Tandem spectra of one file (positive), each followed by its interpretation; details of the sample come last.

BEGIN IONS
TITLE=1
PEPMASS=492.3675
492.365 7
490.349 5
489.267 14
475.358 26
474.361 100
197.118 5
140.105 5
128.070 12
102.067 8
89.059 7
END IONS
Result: Best ion formula, uncertain: C29H50NO5+. Eluted at 168 s.

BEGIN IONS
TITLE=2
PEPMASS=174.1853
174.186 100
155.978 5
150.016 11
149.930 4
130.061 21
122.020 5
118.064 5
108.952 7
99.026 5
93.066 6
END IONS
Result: Best ion formula, uncertain: C10H24NO+. A better scan would help confirm this. Eluted at 144 s.

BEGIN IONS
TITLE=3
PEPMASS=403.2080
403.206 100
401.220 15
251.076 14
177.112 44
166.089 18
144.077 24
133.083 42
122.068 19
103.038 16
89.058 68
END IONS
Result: Unknown. Eluted at 138 s.

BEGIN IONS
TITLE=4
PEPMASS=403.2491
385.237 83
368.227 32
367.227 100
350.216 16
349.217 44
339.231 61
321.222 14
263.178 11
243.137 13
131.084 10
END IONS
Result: Tentatively Dehydrocholic acid, CC(CCC(=O)O)C1CCC2C3C(=O)CC4CC(=O)CCC4(C)C3CC(=O)C12C or a related isomer (C24H34O5, [M+H]+). Likely class: Steroids and steroid derivatives. Eluted at 176 s.
Possible structures for C24H34O5 [M+H]+ (probability): Dehydrocholic acid, CC(CCC(=O)O)C1CCC2C3C(=O)CC4CC(=O)CCC4(C)C3CC(=O)C12C, p=28%; CC(CCC(=O)O)C1CCC2C3CC(=O)C4CC(=O)CCC4(C)C3CC(=O)C12C, p=11%; other, p=61%
Fragment ions: 131.084 = C10H11+; 243.137 = C16H19O2+ loss of C8H16O3; 321.222 = C23H29O+ loss of CH6O4; 339.231 = C23H31O2+ loss of CH2O2 + H2O; 367.227 = C24H31O3+ loss of 2 H2O; 385.237 = C24H33O4+ loss of H2O

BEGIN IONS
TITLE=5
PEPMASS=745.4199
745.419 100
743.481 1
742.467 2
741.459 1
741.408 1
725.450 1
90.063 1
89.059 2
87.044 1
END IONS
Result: Ion formula C32H66NaO17+; adduct and structure open. This ion alone may not settle the call. Eluted at 135 s.

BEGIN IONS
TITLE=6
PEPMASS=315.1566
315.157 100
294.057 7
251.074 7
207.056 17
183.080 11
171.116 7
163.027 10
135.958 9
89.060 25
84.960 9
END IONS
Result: Fragments with one fitting formula: 171.116 C13H15+, 89.060 C4H9O2+. Eluted at 77 s.

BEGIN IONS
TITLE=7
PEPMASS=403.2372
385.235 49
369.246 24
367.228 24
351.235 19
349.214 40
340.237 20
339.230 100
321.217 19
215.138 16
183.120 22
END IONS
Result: Unknown. Eluted at 169 s.

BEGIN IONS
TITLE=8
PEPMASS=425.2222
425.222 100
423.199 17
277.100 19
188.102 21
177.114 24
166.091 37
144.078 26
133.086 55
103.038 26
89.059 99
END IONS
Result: Fragments with one fitting formula: 103.038 C4H7O3+, 89.059 C4H9O2+. Eluted at 143 s.

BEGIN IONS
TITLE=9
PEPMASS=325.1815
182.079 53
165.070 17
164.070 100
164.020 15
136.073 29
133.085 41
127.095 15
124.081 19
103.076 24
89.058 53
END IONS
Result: Fragments with one fitting formula: 103.076 C5H11O2+. Eluted at 104 s.

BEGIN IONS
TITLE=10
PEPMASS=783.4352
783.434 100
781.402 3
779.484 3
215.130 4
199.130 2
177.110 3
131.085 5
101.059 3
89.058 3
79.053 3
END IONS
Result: Fragments with one fitting formula: 131.085 C10H11+. Eluted at 166 s.

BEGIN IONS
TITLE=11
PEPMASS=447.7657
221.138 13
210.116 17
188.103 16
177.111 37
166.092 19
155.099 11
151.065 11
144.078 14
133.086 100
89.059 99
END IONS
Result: Fragments with one fitting formula: 133.086 C6H13O3+, 89.059 C4H9O2+. Eluted at 145 s.

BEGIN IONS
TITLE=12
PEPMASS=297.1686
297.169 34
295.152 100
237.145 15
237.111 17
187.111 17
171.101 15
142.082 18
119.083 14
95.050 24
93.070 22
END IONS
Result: Best ion formula, uncertain: C16H25O5+. Eluted at 177 s.

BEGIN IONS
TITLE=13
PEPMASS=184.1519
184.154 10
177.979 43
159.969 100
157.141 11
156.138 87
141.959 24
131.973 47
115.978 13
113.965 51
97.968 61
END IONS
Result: Best ion formula, uncertain: C10H19N2O+. The selected precursor is its M+1 isotope peak. Eluted at 66 s.

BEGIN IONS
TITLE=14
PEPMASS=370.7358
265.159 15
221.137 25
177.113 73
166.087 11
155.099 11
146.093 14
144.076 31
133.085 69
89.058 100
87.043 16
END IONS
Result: Fragments with one fitting formula: 144.076 C5H10N3O2+. Eluted at 135 s.

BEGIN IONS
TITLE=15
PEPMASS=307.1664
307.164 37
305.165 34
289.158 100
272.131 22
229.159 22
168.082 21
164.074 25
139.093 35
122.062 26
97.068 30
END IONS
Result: Best ion formula, uncertain: C16H23N2O4+. A better scan would help confirm this. Some main peaks are unassigned, so the spectrum may be mixed. Eluted at 152 s.

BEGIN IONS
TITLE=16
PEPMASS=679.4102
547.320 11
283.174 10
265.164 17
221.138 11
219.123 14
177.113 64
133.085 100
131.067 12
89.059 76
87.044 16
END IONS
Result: [M+H]+ of C30H62O16; best candidate, uncertain: HO-PEG15-OH, OCCOCCOCCOCCOCCOCCOCCOCCOCCOCCOCCOCCOCCOCCOCCO. Likely class: Organooxygen compounds. Eluted at 130 s.
Possible structures for C30H62O16 [M+H]+ (probability): HO-PEG15-OH, OCCOCCOCCOCCOCCOCCOCCOCCOCCOCCOCCOCCOCCOCCOCCO, p=65%; other, p=35%
Fragment ions: 87.044 = C4H7O2+; 89.059 = C4H9O2+; 133.085 = C6H13O3+; 219.123 = C10H19O5+; 221.138 = C10H21O5+; 265.164 = C12H25O6+; 283.174 = C12H27O7+

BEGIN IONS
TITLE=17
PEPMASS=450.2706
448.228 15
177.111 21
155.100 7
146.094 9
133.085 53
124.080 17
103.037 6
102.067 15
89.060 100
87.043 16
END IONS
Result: Fragments with one fitting formula: 89.060 C4H9O2+. Eluted at 145 s.

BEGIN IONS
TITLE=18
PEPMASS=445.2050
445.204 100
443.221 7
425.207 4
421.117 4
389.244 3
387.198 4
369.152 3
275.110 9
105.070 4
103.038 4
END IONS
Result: Fragments with one fitting formula: 105.070 C8H9+. Eluted at 159 s.

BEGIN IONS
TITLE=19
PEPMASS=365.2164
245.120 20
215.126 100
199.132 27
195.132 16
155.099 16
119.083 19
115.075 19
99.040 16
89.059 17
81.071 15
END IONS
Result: Fragments with one fitting formula: 89.059 C4H9O2+. Eluted at 156 s.

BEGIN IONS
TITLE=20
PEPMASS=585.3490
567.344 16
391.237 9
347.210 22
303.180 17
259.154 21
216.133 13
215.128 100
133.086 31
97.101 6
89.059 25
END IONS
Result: Best ion formula, uncertain: C27H53O13+. This ion alone may not settle the call. Eluted at 163 s.
Fragment ions: 89.059 = C4H9O2+; 97.101 = C7H13+; 133.086 = C6H13O3+; 215.128 = C11H19O4+; 259.154 = C13H23O5+; 303.180 = C15H27O6+

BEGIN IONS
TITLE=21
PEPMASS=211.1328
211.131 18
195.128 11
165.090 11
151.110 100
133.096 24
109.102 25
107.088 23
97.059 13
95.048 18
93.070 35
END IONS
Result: Best ion formula, uncertain: C12H19O3+. The call may need more than this one scan. Eluted at 168 s.

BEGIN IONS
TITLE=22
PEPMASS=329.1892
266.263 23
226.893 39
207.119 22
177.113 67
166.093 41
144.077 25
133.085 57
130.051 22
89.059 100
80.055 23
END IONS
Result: Best ion formula, uncertain: C16H29N2O3S+. Some main peaks are unassigned, so the spectrum may be mixed. Eluted at 101 s.

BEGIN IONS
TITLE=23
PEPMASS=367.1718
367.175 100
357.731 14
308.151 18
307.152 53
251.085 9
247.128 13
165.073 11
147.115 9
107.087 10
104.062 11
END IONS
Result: Unassigned. Eluted at 174 s.

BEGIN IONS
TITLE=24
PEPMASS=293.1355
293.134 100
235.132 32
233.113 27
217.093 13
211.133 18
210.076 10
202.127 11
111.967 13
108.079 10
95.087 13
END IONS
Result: Best ion formula, uncertain: C14H22NaO5+. Eluted at 168 s.

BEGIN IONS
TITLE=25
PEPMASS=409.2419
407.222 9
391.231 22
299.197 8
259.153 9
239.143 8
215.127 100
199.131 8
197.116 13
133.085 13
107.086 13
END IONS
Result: Best ion formula, uncertain: C19H37O9+. A better scan would help confirm this. Eluted at 158 s.
Possible structures for C19H36O9 [M+H]+ (probability): O=C(O)CCCCCCCC(=O)OCCOCCOCCOCCOCCO (in silico), p=11%; other, p=89%
Fragment ions: 133.085 = C6H13O3+; 197.116 = C11H17O3+; 199.131 = C11H19O3+; 215.127 = C11H19O4+ loss of C8H18O5; 259.153 = C13H23O5+ loss of C6H14O4; 391.231 = C19H35O8+ loss of H2O

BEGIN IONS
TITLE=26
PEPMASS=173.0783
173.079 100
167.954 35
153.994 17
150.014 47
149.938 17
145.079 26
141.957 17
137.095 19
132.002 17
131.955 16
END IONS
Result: Best ion formula, uncertain: C6H14NaO4+. The call may need more than this one scan. Some main peaks are unassigned, so the spectrum may be mixed. Eluted at 95 s.

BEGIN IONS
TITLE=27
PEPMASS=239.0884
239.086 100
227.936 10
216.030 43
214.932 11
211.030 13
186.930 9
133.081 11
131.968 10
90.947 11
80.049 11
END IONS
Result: Fragments with one fitting formula: 80.049 C5H6N+. Eluted at 54 s.

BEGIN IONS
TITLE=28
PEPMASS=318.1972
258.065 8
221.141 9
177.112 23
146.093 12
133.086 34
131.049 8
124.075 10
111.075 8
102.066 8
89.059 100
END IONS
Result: Fragments with one fitting formula: 102.066 C3H8N3O+, 89.059 C4H9O2+. Eluted at 107 s.

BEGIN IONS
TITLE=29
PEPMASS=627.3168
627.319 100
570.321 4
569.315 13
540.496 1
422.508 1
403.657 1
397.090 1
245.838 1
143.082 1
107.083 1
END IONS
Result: Best ion formula, uncertain: C36H43N4O6+. Eluted at 82 s.

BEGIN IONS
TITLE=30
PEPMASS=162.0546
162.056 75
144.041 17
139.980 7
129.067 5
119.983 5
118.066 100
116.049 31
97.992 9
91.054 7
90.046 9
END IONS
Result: Best ion formula, uncertain: C9H8NO2+. The call may need more than this one scan. Eluted at 147 s.
Possible structures for C9H7NO2 [M+H]+ (probability): Indole-3-carboxylic acid, O=C(O)c1c[nH]c2ccccc12, p=24%; 3aH-indole-6-carboxylic acid, O=C(O)C1=CC2=NC=CC2C=C1, p=4%; 3aH-indole-5-carboxylic acid, O=C(O)C1=CC2C=CN=C2C=C1, p=3%; other, p=69%
Fragment ions: 91.054 = C7H7+ loss of C2HNO2; 116.049 = C8H6N+ loss of CH2O2; 118.066 = C8H8N+ loss of CO2; 162.056 = C9H8NO2+ precursor

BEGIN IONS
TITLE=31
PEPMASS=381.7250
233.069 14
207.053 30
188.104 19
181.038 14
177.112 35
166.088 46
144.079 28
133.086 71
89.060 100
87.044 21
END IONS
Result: Fragments with one fitting formula: 133.086 C6H13O3+, 89.060 C4H9O2+, 87.044 C4H7O2+. Eluted at 135 s.

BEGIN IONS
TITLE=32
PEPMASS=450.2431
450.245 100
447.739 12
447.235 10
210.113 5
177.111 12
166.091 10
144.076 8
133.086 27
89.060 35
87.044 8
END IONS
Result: Fragments with one fitting formula: 144.076 C5H10N3O2+, 133.086 C6H13O3+, 89.060 C4H9O2+, 87.044 C4H7O2+. Eluted at 145 s.

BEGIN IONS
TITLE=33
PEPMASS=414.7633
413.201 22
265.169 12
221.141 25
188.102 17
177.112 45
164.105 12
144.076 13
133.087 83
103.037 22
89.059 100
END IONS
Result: Fragments with one fitting formula: 144.076 C5H10N3O2+, 89.059 C4H9O2+. Eluted at 143 s.

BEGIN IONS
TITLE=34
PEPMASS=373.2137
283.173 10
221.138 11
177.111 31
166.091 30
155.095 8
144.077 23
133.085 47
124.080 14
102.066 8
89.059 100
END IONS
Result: Reads as magnesium adduct ion (MgC11H33N4O8+). Eluted at 134 s.

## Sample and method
Organism or sample type: Homo sapiens
Instrument: maXis
Preparation in this study: Fecal samples extracted with ethanol; C18 reversed-phase UPLC on a Bruker maXis Impact, positive-mode LC-MS/MS.
Study design: Fecal samples from American Gut Project participants, a subset chosen for high or low plant consumption.
Extract: ethanol
Material: feces
Method: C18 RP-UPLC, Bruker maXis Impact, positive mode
Study: AGP high/low plant consumption subset
Tags: fecal, human
